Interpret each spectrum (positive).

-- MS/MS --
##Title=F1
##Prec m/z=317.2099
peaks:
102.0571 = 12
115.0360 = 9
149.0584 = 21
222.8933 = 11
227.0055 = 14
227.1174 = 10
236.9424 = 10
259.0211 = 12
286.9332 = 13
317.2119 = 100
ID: Ion formula C18H30NaO3+; adduct and structure open. Another ion of the same compound would help confirm this. RT = 510 s

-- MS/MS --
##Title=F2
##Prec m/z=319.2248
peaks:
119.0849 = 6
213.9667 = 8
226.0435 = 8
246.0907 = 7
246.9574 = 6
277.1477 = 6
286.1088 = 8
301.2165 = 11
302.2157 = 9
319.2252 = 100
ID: Ion formula C18H32NaO3+; adduct and structure open. Another ion of the same compound would help confirm this. RT = 497 s

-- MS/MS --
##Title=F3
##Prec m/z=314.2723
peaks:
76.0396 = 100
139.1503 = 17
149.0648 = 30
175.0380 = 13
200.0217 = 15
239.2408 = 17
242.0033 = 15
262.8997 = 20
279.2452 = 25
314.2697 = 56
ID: Neutral losses: C2H5NO2 to 239.2408. Small ions: 76.0396 C2H6NO2+. RT = 571 s

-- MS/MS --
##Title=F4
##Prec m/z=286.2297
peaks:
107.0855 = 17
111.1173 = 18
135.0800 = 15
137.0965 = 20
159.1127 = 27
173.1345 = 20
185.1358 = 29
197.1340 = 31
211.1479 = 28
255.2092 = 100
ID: Small ions: 111.1173 C8H15+, 107.0855 C8H11+. RT = 608 s

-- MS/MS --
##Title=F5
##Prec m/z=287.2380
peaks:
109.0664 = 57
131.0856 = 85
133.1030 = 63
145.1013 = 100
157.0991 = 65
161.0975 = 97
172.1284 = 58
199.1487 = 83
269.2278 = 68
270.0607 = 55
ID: Neutral losses: H2O to 269.2278. Small ions: 145.1013 C11H13+, 131.0856 C10H11+. RT = 612 s

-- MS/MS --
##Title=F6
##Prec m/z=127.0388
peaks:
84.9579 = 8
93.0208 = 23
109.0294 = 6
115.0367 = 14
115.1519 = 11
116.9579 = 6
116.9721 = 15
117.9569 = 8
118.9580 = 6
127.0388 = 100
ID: Best ion formula, uncertain: C6H7O3+. RT = 620 s

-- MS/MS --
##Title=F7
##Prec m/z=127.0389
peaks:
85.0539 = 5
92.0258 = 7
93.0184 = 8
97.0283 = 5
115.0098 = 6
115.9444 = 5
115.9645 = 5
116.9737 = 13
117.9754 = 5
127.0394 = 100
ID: Best ion formula, uncertain: C6H7O3+. RT = 547 s

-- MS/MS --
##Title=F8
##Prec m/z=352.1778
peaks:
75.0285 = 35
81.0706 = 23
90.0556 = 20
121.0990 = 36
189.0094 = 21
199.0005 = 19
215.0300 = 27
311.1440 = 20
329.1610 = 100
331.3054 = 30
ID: Small ions: 90.0556 C3H8NO2+, 81.0706 C6H9+. RT = 600 s

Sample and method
Species: Mus musculus
Instrument: Bruker impact HD (Q-TOF)
Preparation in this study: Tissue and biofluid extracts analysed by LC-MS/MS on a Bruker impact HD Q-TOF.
Treatment: poly(I:C) (maternal immune stimulation)
Material: maternal liver
Time: embryonic day 17.5
Study: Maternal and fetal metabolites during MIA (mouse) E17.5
